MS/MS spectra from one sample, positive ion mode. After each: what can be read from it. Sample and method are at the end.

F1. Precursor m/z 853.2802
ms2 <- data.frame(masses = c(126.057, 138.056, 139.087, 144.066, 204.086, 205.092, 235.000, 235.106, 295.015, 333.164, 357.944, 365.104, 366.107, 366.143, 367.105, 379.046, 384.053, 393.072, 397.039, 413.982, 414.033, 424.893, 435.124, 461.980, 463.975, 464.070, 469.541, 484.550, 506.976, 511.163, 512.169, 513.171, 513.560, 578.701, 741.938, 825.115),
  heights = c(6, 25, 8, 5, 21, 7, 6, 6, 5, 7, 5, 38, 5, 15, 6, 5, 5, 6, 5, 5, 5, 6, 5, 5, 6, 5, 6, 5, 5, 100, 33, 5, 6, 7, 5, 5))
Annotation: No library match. No confident formula. Small ions: 144.066 C6H10NO3+, 139.087 C7H11N2O+. Eluted at 0.8 min.

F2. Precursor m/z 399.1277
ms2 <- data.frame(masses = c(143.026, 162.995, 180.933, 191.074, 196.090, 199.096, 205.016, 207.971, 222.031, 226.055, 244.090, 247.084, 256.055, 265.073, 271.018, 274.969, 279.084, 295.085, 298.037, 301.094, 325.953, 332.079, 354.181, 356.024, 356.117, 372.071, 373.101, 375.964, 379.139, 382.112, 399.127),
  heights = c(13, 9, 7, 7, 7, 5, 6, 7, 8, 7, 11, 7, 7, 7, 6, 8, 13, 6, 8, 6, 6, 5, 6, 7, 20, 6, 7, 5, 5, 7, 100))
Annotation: Fragment formulas: 265.073 C14H9N4O2+, 256.055 C7H11N3NaO6+, 247.084 C14H12N2NaO+, 244.090 C7H15N3NaO5+. Best ion formula, uncertain: C17H20N4NaO6+. Eluted at 2.8 min.

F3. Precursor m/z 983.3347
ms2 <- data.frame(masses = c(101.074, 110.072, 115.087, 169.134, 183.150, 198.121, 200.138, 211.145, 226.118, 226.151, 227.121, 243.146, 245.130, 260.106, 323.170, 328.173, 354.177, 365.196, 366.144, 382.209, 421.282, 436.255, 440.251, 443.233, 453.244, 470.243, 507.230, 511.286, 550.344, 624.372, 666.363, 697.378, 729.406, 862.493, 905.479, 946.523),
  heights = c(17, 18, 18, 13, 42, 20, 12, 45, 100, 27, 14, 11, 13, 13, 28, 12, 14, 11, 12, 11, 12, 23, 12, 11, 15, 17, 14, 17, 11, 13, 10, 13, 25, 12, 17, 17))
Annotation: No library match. No confident formula. Small ions: 169.134 C9H17N2O+, 115.087 C5H11N2O+. Eluted at 5.0 min.

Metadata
Organism: Homo sapiens
Acquired on: maXis
Clinical group: healthy
Extract: methanol-water (4:1)
Material: breast milk
Method: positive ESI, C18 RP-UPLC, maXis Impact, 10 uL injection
Tags: breast milk, GNPS, SEED CMI
